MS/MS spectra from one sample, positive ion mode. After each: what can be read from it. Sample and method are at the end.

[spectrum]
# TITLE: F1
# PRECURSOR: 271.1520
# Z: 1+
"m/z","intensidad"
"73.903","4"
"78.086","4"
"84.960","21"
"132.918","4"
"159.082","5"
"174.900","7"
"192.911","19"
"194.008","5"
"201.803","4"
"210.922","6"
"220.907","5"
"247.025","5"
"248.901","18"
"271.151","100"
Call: Likely inorganic or metal-containing ion. Confidence 0.80. Observed at 2.8 min.

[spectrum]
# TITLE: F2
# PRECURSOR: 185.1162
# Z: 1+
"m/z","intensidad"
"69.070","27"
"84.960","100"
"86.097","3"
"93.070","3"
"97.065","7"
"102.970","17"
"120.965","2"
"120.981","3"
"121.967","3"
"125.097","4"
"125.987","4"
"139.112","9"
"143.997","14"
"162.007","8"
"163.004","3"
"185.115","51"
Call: Fragments with one fitting formula: 139.112 C9H15O+, 97.065 C6H9O+, 69.070 C5H9+. Observed at 2.8 min.

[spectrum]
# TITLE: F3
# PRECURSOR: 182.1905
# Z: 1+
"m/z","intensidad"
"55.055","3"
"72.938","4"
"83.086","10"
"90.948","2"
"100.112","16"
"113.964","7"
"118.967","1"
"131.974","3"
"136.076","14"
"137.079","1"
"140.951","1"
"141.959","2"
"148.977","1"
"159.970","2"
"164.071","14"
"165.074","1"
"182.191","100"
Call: Ion formula C12H24N+; adduct and structure open. Observed at 2.8 min.

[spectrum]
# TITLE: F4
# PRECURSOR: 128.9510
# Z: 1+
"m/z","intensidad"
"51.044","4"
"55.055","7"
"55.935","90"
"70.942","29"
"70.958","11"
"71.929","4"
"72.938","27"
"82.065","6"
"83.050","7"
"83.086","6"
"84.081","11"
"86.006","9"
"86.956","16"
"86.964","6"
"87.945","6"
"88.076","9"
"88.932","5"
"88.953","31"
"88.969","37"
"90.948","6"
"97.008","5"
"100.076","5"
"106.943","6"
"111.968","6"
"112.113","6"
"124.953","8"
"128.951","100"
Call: Likely inorganic or metal-containing ion. Confidence 0.80. Observed at 2.8 min.

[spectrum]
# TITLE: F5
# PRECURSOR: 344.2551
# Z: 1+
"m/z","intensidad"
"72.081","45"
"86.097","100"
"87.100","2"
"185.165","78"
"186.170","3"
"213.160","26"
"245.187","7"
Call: Tentatively Val-Leu-Ile, CCC(C)C(NC(=O)C(CC(C)C)NC(=O)C(N)C(C)C)C(=O)O or a related isomer (C17H33N3O4, [M+H]+). Class: Polypeptides. Confidence 0.52. Observed at 2.8 min.
Assigned peaks: m/z 72.081 C4H10N+ | m/z 86.097 C5H12N+ | m/z 185.165 C10H21N2O+ | m/z 213.160 C11H21N2O2+ | m/z 245.187 C12H25N2O3+ loss of C5H9NO
Candidates for C17H33N3O4 [M+H]+, with the chance of each: Val-Ile-Ile, CCC(C)C(NC(=O)C(NC(=O)C(N)C(C)C)C(C)CC)C(=O)O 0.06 | Val-Ile-Leu, CCC(C)C(NC(=O)C(N)C(C)C)C(=O)NC(CC(C)C)C(=O)O 0.04 | Val-Leu-Ile, CCC(C)C(NC(=O)C(CC(C)C)NC(=O)C(N)C(C)C)C(=O)O 0.03 | none of these 0.87

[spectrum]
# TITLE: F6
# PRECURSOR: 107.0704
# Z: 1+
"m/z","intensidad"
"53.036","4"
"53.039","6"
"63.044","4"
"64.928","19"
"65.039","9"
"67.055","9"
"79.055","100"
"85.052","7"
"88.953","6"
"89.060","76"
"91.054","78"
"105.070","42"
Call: Ion formula C4H11O3+; adduct and structure open. Some main peaks are unassigned, so the spectrum may be mixed. Observed at 2.9 min.

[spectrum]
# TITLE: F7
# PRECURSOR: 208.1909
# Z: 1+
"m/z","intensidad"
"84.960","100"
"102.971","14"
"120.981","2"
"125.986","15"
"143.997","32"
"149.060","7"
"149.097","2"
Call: Ion formula probably C10H26NO3+. The call may need more than this one scan. Some main peaks are unassigned, so the spectrum may be mixed. Observed at 2.9 min.

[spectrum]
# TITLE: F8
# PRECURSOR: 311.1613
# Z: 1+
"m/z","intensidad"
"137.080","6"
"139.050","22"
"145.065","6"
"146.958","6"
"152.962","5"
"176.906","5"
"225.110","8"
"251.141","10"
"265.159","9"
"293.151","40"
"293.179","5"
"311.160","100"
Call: Ion formula probably C15H23N2O5+. May be an in-source fragment. Confidence 0.54. Observed at 2.9 min.
Assigned peaks: m/z 139.050 C6H7N2O2+ | m/z 145.065 C10H9O+ | m/z 293.151 C15H21N2O4+ loss of H2O | m/z 311.160 C15H23N2O5+ (precursor)

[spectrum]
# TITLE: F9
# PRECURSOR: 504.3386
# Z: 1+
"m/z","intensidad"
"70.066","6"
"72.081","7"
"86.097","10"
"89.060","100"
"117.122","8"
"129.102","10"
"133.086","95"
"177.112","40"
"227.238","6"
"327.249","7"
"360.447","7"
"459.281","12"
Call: [M+NH4]+ of C22H46O11; best candidate, uncertain: CCOCCOCCOCCOCCOCCOCCOCCOCCOCCOCCO. Confidence 0.61. Observed at 2.8 min.
Assigned peaks: m/z 89.060 C4H9O2+ | m/z 133.086 C6H13O3+ | m/z 177.112 C8H17O4+ | m/z 227.238 C15H31O+ | m/z 459.281 C20H43O11+ loss of C2H7N
Candidates for C22H46O11 [M+NH4]+, with the chance of each: CCOCCOCCOCCOCCOCCOCCOCCOCCOCCOCCO 0.61 | OCCOCCOCCOCCOCCCCOCCOCCOCCOCCOCCO 0.03 | none of these 0.36

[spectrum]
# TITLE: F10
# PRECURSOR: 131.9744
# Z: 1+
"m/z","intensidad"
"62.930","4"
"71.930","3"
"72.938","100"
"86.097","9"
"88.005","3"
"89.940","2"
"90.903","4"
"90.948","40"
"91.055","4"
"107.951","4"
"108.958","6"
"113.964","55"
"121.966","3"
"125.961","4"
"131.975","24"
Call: Likely inorganic or metal-containing ion. Confidence 0.80. Observed at 2.8 min.

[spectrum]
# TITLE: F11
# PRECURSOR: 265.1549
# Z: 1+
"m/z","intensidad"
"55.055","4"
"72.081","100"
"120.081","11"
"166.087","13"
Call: [M+H]+ of C14H20N2O3; probably Valylphenylalanine, CC(C)C(N)C(=O)NC(Cc1ccccc1)C(=O)O or a near isomer. Class: Carboxylic acids and derivatives. Confidence 0.86. Observed at 2.8 min.
Assigned peaks: m/z 55.055 C4H7+ | m/z 72.081 C4H10N+ | m/z 120.081 C8H10N+ | m/z 166.087 C9H12NO2+ loss of C5H9NO
Candidates for C14H20N2O3 [M+H]+, with the chance of each: Valylphenylalanine, CC(C)C(N)C(=O)NC(Cc1ccccc1)C(=O)O 0.38 | none of these 0.62

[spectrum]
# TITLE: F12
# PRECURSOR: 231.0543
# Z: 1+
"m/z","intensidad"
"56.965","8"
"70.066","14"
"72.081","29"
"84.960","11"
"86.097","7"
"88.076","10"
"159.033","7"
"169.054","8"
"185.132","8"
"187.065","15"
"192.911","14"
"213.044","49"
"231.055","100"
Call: Likely metal adduct ion. This scan alone may not settle the call. Confidence 0.93. Observed at 2.7 min.

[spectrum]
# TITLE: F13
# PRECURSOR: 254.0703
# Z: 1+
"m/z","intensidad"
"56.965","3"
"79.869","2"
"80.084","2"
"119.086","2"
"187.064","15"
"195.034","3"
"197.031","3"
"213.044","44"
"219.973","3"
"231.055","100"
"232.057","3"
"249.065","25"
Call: Likely metal adduct ion. Confidence 0.73. Observed at 2.7 min.

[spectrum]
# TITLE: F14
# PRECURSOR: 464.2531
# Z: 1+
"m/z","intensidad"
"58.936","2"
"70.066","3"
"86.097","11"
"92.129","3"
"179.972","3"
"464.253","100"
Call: Ion C25H35N3NaO4+, likely [M+Na]+ of C25H35N3O4; structure open. This ion alone may not settle the call. Confidence 0.88. Observed at 2.8 min.
Assigned peaks: m/z 70.066 C4H8N+ | m/z 86.097 C5H12N+ | m/z 464.253 C25H35N3NaO4+ (precursor)

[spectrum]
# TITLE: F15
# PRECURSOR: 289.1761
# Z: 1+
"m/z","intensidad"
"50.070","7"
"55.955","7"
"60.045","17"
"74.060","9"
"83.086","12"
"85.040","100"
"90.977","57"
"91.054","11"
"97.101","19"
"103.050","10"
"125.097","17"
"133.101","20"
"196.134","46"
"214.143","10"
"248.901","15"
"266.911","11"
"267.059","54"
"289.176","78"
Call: Fragments with one fitting formula: 133.101 C10H13+, 125.097 C8H13O+, 103.050 C3H7N2O2+, 97.101 C7H13+, 91.054 C7H7+, 85.040 C3H5N2O+, 83.086 C6H11+, 74.060 C3H8NO+, 60.045 C2H6NO+. Observed at 2.9 min.

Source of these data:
Sample origin: Rattus norvegicus
Acquired on: Q Exactive
Study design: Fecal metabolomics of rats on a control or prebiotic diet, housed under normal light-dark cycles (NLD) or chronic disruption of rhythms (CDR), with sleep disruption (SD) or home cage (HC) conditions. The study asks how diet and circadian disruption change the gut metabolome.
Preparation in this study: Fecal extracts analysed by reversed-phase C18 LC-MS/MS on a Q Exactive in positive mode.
Sample: material: feces; treatment: prebiotic diet; setting: chronic disruption of rhythms
Dataset: ONR Primary - Rat - fecal
Tags: ONR, Stool, metabolomics, sleep, GNPS
Accession: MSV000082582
